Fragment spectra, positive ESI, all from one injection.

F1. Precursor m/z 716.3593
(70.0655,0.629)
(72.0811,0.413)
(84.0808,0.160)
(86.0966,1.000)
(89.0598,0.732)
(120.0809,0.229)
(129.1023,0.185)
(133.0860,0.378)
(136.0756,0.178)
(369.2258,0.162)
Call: Fragments with one fitting formula: 89.0598 C4H9O2+, 86.0966 C5H12N+, 84.0808 C5H10N+, 72.0811 C4H10N+, 70.0655 C4H8N+. Often a marker: 89.0598 (polyethylene glycol unit), 86.0966 (leucine or isoleucine immonium), 84.0808 (lysine or pipecolate immonium); isomers are possible. No confident formula. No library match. Retention time: 3.1 min.

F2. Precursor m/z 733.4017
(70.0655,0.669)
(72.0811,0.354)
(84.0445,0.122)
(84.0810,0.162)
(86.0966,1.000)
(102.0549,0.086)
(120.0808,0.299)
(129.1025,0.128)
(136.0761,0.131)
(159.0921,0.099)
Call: Fragments with one fitting formula: 102.0549 C4H8NO2+, 86.0966 C5H12N+, 84.0810 C5H10N+, 84.0445 C4H6NO+, 72.0811 C4H10N+, 70.0655 C4H8N+. Often a marker: 86.0966 (leucine or isoleucine immonium), 84.0810 (lysine or pipecolate immonium), 70.0655 (proline immonium); isomers are possible. No confident formula. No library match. Retention time: 3.1 min.

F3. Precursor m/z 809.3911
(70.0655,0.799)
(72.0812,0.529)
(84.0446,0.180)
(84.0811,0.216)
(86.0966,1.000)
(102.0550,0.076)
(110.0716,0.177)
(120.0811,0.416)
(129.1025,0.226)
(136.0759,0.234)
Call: Fragments with one fitting formula: 102.0550 C4H8NO2+, 86.0966 C5H12N+, 84.0811 C5H10N+, 84.0446 C4H6NO+, 72.0812 C4H10N+, 70.0655 C4H8N+. Often a marker: 86.0966 (leucine or isoleucine immonium), 84.0811 (lysine or pipecolate immonium), 84.0446 (glutamate or glutamine fragment); isomers are possible. No confident formula. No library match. Retention time: 3.1 min.

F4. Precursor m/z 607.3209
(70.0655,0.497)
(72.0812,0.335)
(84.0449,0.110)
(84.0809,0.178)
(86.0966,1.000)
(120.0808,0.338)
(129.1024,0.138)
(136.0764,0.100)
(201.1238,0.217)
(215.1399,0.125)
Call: Fragments with one fitting formula: 136.0764 C8H10NO+, 86.0966 C5H12N+, 84.0809 C5H10N+, 84.0449 C4H6NO+, 72.0812 C4H10N+, 70.0655 C4H8N+. Often a marker: 86.0966 (leucine or isoleucine immonium), 84.0809 (lysine or pipecolate immonium), 70.0655 (proline immonium); isomers are possible. No confident formula. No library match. Retention time: 3.1 min.

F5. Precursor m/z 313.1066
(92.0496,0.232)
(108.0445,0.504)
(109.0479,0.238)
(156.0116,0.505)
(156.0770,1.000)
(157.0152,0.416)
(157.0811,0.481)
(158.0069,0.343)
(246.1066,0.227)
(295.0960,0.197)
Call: Composition C18H17O5+; not identified further. This scan alone may not settle the call. Retention time: 3.1 min.

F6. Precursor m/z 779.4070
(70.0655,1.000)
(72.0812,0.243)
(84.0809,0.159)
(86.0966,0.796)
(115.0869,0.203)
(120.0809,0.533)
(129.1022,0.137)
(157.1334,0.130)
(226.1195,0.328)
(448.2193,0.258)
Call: Fragments with one fitting formula: 115.0869 C5H11N2O+, 86.0966 C5H12N+, 84.0809 C5H10N+, 72.0812 C4H10N+, 70.0655 C4H8N+. Often a marker: 86.0966 (leucine or isoleucine immonium), 84.0809 (lysine or pipecolate immonium), 70.0655 (proline immonium); isomers are possible. No confident formula. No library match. Retention time: 3.1 min.

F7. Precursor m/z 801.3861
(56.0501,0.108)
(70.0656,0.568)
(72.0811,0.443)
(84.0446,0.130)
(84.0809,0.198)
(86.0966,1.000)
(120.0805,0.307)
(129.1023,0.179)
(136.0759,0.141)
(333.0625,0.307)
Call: Fragments with one fitting formula: 86.0966 C5H12N+, 84.0809 C5H10N+, 84.0446 C4H6NO+, 72.0811 C4H10N+, 70.0656 C4H8N+, 56.0501 C3H6N+. Often a marker: 86.0966 (leucine or isoleucine immonium), 84.0809 (lysine or pipecolate immonium), 70.0656 (proline immonium); isomers are possible. No confident formula. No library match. Retention time: 3.1 min.

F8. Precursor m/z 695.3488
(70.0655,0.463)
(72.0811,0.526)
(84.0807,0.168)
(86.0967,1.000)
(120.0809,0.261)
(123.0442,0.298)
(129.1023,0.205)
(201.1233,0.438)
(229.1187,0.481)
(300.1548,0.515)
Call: Fragments with one fitting formula: 86.0967 C5H12N+, 84.0807 C5H10N+, 72.0811 C4H10N+, 70.0655 C4H8N+. Often a marker: 86.0967 (leucine or isoleucine immonium), 84.0807 (lysine or pipecolate immonium), 70.0655 (proline immonium); isomers are possible. No confident formula. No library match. Retention time: 3.1 min.

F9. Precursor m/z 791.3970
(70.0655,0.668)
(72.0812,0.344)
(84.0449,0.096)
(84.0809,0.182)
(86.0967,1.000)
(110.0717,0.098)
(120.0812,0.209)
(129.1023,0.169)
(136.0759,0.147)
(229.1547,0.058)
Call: Fragments with one fitting formula: 86.0967 C5H12N+, 84.0809 C5H10N+, 84.0449 C4H6NO+, 72.0812 C4H10N+, 70.0655 C4H8N+. Often a marker: 86.0967 (leucine or isoleucine immonium), 84.0809 (lysine or pipecolate immonium), 70.0655 (proline immonium); isomers are possible. No confident formula. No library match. Retention time: 3.1 min.

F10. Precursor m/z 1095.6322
(70.0655,0.931) = C4H8N+
(72.0812,0.358) = C4H10N+
(84.0810,0.142) = C5H10N+
(86.0966,1.000) = C5H12N+
(157.1342,0.141) = C8H17N2O+
(185.1274,0.193)
(199.1077,0.131) = C9H15N2O3+
(227.1030,0.387)
(242.1501,0.274) = C11H20N3O3+
(341.2194,0.135)
Call: Likely formula C50H86N12O15 ([M+H]+, ion C50H87N12O15+). Retention time: 3.2 min.

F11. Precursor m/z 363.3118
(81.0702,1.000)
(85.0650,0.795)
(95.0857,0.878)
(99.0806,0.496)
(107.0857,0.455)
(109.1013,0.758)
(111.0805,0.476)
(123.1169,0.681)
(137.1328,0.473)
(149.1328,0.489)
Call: Fragments with one fitting formula: 149.1328 C11H17+, 137.1328 C10H17+, 123.1169 C9H15+, 109.1013 C8H13+, 107.0857 C8H11+, 95.0857 C7H11+, 81.0702 C6H9+. No confident formula. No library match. Retention time: 3.3 min.

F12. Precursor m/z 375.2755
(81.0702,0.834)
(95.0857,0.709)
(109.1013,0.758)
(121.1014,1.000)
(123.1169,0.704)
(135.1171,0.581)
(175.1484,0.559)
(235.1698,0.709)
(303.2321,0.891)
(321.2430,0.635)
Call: Mass differences fit 3 H2O to 321.2430. Fragments with one fitting formula: 135.1171 C10H15+, 123.1169 C9H15+, 121.1014 C9H13+, 109.1013 C8H13+, 95.0857 C7H11+, 81.0702 C6H9+. Formula candidates: C21H35N4O2+, score 0.17. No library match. Retention time: 3.3 min.

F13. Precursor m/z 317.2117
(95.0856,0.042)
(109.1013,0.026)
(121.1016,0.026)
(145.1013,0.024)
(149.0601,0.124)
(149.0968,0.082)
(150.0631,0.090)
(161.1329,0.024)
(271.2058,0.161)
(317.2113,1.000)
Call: Mass differences fit CH2O2 to 271.2058. Fragments with one fitting formula: 161.1329 C12H17+, 149.0968 C10H13O+, 145.1013 C11H13+, 121.1016 C9H13+, 109.1013 C8H13+, 95.0856 C7H11+. No confident formula. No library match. Retention time: 3.3 min.

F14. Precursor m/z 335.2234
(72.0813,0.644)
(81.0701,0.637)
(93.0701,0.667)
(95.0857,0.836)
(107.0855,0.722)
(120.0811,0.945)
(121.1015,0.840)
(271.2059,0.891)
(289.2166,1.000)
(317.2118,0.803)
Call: Mass differences fit H2O to 317.2118. Fragments with one fitting formula: 121.1015 C9H13+, 107.0855 C8H11+, 95.0857 C7H11+, 93.0701 C7H9+, 81.0701 C6H9+, 72.0813 C4H10N+. No confident formula. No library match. Retention time: 3.3 min.

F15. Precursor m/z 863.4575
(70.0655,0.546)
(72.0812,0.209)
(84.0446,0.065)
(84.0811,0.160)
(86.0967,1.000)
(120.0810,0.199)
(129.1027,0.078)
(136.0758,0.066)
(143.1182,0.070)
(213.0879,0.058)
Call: Fragments with one fitting formula: 86.0967 C5H12N+, 84.0811 C5H10N+, 84.0446 C4H6NO+, 72.0812 C4H10N+, 70.0655 C4H8N+. Often a marker: 86.0967 (leucine or isoleucine immonium), 84.0811 (lysine or pipecolate immonium), 70.0655 (proline immonium); isomers are possible. No confident formula. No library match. Retention time: 3.4 min.

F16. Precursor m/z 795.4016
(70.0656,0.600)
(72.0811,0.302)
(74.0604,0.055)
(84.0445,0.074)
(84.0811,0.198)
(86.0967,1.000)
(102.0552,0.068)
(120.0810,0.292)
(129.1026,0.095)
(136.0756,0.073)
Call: Fragments with one fitting formula: 102.0552 C4H8NO2+, 86.0967 C5H12N+, 84.0811 C5H10N+, 84.0445 C4H6NO+, 74.0604 C3H8NO+, 72.0811 C4H10N+, 70.0656 C4H8N+. Often a marker: 86.0967 (leucine or isoleucine immonium), 84.0811 (lysine or pipecolate immonium), 70.0656 (proline immonium); isomers are possible. No confident formula. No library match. Retention time: 3.4 min.

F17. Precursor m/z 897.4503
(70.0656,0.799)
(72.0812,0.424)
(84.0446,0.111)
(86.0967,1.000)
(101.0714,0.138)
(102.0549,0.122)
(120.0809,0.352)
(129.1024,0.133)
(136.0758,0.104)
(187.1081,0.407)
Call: Fragments with one fitting formula: 102.0549 C4H8NO2+, 101.0714 C4H9N2O+, 86.0967 C5H12N+, 84.0446 C4H6NO+, 72.0812 C4H10N+, 70.0656 C4H8N+. Often a marker: 86.0967 (leucine or isoleucine immonium), 70.0656 (proline immonium); isomers are possible. No confident formula. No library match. Retention time: 3.4 min.

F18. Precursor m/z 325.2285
(81.0703,0.086) = C6H9+
(84.0810,0.146) = C5H10N+
(86.0966,1.000) = C5H12N+
(91.0544,0.554) = C7H7+ benzyl/tropylium
(95.0857,0.110) = C7H11+
(111.0807,0.079) = C7H11O+
(233.1651,0.338) = C14H21N2O+ loss of C7H8
(234.1686,0.053)
(289.2161,0.063)
(325.2280,0.385) = C21H29N2O+ (precursor)
Call: [M]+ of C21H29N2O, probably Denatonium, CC[N+](CC)(CC(=O)Nc1c(C)cccc1C)Cc1ccccc1. Retention time: 3.4 min.
Structure candidates for C21H29N2O [M]+, most likely first: Denatonium, CC[N+](CC)(CC(=O)Nc1c(C)cccc1C)Cc1ccccc1, p=0.80 | none of these, p=0.20

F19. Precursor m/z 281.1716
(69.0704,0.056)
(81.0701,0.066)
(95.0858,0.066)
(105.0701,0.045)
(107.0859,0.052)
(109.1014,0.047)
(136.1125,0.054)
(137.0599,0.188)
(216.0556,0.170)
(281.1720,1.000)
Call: Fragments with one fitting formula: 109.1014 C8H13+, 95.0858 C7H11+, 81.0701 C6H9+, 69.0704 C5H9+. No confident formula. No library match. Retention time: 3.4 min.

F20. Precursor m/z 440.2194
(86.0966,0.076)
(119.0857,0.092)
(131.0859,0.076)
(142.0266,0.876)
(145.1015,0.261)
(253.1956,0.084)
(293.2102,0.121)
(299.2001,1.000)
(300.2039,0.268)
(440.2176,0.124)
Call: Mass differences fit C2H8NO4P to 299.2001. Fragments with one fitting formula: 145.1015 C11H13+, 131.0859 C10H11+, 119.0857 C9H11+, 86.0966 C5H12N+. Formula candidates: C24H30N3O5+, score 0.13. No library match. Retention time: 3.4 min.

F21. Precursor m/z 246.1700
(81.0702,0.047) = C6H9+
(105.0701,0.037)
(123.1169,0.049) = C9H15+
(124.0871,0.280)
(147.1170,0.296) = C11H15+ loss of CH9NO4
(165.1275,0.161) = C11H17O+ loss of CH7NO3
(175.1119,0.069) = C12H15O+ loss of H9NO3
(211.1326,0.055) = C12H19O3+ loss of H2O + NH3
(229.1437,1.000) = C12H21O4+ loss of NH3
(230.1473,0.145)
Call: Tentatively the lipid FA 12:2;O2 (C12H20O4, [M+NH4]+). Retention time: 3.5 min.

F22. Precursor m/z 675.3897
(70.0656,0.311) = C4H8N+
(72.0811,0.221) = C4H10N+
(86.0966,0.925) = C5H12N+
(120.0810,0.127)
(159.0919,1.000) = C10H11N2+
(199.1805,0.161) = C11H23N2O+
(227.1761,0.207) = C12H23N2O2+
(272.1768,0.255) = C16H22N3O+
(300.1698,0.173)
(413.2548,0.149)
Call: Likely formula C34H54N6O6S ([M+H]+, ion C34H55N6O6S+). Retention time: 3.5 min.

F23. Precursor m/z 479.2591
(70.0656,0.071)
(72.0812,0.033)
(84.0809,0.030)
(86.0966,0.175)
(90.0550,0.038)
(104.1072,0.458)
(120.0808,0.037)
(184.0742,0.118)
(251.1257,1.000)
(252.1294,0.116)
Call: Fragments with one fitting formula: 104.1072 C5H14NO+, 86.0966 C5H12N+, 70.0656 C4H8N+. Often a marker: 104.1072 (choline); isomers are possible. No confident formula. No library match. Retention time: 3.5 min.

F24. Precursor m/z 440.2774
(81.0702,0.251) = C6H9+
(95.0857,0.309) = C7H11+
(109.1013,0.203) = C8H13+
(263.2369,1.000) = C18H31O+
(264.2407,0.230)
(361.2144,0.873) = C18H34O5P+ loss of C2H9NO2
(379.2247,0.206) = C18H36O6P+ loss of C2H7NO
(404.2568,0.541) = C20H39NO5P+ loss of 2 H2O
(422.2669,0.603) = C20H41NO6P+ loss of H2O
(440.2733,0.303) = C20H43NO7P+ (precursor)
Call: Ion formula probably C20H43NO7P+. Retention time: 3.5 min.

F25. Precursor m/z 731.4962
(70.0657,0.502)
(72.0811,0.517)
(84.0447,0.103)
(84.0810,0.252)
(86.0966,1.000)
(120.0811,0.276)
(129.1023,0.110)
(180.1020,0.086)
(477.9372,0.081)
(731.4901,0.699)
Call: Fragments with one fitting formula: 86.0966 C5H12N+, 84.0810 C5H10N+, 84.0447 C4H6NO+, 72.0811 C4H10N+, 70.0657 C4H8N+. Often a marker: 86.0966 (leucine or isoleucine immonium), 84.0810 (lysine or pipecolate immonium), 70.0657 (proline immonium); isomers are possible. No confident formula. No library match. Retention time: 3.6 min.

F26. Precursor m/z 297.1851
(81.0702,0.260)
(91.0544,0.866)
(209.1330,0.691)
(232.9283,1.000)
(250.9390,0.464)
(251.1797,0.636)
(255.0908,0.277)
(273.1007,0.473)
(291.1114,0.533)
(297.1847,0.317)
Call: Composition C20H25O2+; not identified further. Retention time: 3.6 min.

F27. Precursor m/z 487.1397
(133.0287,0.147) = C8H5O2+
(197.0598,0.571) = C13H9O2+
(215.0706,0.431) = C13H11O3+
(225.0549,0.498) = C14H9O3+
(231.0652,0.169) = C13H11O4+
(243.0653,1.000) = C14H11O4+
(244.0721,0.463) = C14H12O4+•
(245.0803,0.186) = C14H13O4+
(255.0647,0.139) = C15H11O4+
(363.0872,0.185) = C21H15O6+
Call: [M+H]+ of C28H22O8; a weak lead is cassigarol E, Oc1cc(O)cc(C=Cc2ccc3c(c2)OC(c2ccc(O)c(O)c2)C(c2cc(O)cc(O)c2)O3)c1 or something close to it. Retention time: 3.6 min.
Structure candidates for C28H22O8 [M+H]+, most likely first: cassigarol E, Oc1cc(O)cc(C=Cc2ccc3c(c2)OC(c2ccc(O)c(O)c2)C(c2cc(O)cc(O)c2)O3)c1, p=0.19 | Maackin, Oc1cc(O)cc(C=Cc2ccc3c(c2)OC(c2cc(O)cc(O)c2)C(c2ccc(O)c(O)c2)O3)c1, p=0.10 | none of these, p=0.71

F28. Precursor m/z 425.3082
(57.0342,0.037)
(59.0497,1.000) = C3H7O+
(86.0965,0.065)
(95.0856,0.072) = C7H11+
(96.0445,0.095)
(117.0912,0.312) = C6H13O2+
(121.1013,0.034)
(353.2491,0.128)
(371.2585,0.285)
(372.2621,0.100)
Call: [M+H]+ of C21H44O8, probably PPG (7), CC(O)COC(C)COC(C)COC(C)COC(C)COC(C)COC(C)CO. Class: Organooxygen compounds. Retention time: 3.7 min.
Structure candidates for C21H44O8 [M+H]+, most likely first: PPG (7), CC(O)COC(C)COC(C)COC(C)COC(C)COC(C)COC(C)CO, p=0.73 | none of these, p=0.27

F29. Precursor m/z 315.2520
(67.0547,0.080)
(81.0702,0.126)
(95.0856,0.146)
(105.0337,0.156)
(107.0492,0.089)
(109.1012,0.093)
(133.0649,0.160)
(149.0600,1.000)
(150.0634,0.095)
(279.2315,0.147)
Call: Ion formula probably C18H35O4+. Retention time: 3.7 min.

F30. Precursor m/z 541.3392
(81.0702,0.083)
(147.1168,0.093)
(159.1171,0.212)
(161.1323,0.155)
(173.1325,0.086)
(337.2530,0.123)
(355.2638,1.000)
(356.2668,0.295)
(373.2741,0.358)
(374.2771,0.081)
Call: Likely formula C29H48O9 ([M+H]+, ion C29H49O9+). Some main peaks are unassigned, so the spectrum may be mixed. Retention time: 3.7 min.

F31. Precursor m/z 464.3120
(81.0703,0.303) = C6H9+
(86.0966,0.487) = C5H12N+
(95.0857,0.265) = C7H11+
(107.0855,0.118) = C8H11+
(110.0715,0.854) = C5H8N3+
(132.1019,0.452) = C6H14NO2+
(136.0620,0.327)
(147.1169,0.132) = C11H15+
(156.0770,0.139) = C6H10N3O2+
(464.3127,1.000) = C25H42N3O5+ (precursor)
Call: Ion formula probably C25H42N3O5+. Retention time: 3.7 min.

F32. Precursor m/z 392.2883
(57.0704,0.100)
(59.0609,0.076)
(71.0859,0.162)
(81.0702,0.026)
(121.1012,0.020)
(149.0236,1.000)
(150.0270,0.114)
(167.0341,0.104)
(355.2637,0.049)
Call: Likely formula C24H38O4 ([M+H]+, ion C24H39O4+). The selected precursor is its M+1 isotope peak. Retention time: 3.7 min.

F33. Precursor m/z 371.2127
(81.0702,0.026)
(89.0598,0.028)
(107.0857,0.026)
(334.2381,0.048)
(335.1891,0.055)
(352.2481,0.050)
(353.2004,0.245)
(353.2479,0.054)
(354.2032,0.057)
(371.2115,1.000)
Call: Fragments with one fitting formula: 107.0857 C8H11+, 89.0598 C4H9O2+, 81.0702 C6H9+. No confident formula. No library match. Retention time: 3.8 min.

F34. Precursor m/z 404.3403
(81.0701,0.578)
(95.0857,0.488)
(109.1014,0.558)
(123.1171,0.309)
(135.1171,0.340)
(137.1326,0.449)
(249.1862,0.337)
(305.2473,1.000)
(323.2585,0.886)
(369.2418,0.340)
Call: Fragments with one fitting formula: 137.1326 C10H17+, 135.1171 C10H15+, 123.1171 C9H15+, 109.1014 C8H13+, 95.0857 C7H11+, 81.0701 C6H9+. No confident formula. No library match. Retention time: 3.8 min.

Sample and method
Source: Mus musculus
Acquired on: QExactive
Study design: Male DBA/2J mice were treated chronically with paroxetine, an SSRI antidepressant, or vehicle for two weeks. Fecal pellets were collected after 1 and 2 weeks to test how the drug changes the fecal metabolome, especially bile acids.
Run details: strain: DBA/2J; time: 2 weeks; material: feces
Study: Mouse Paroxetine administration
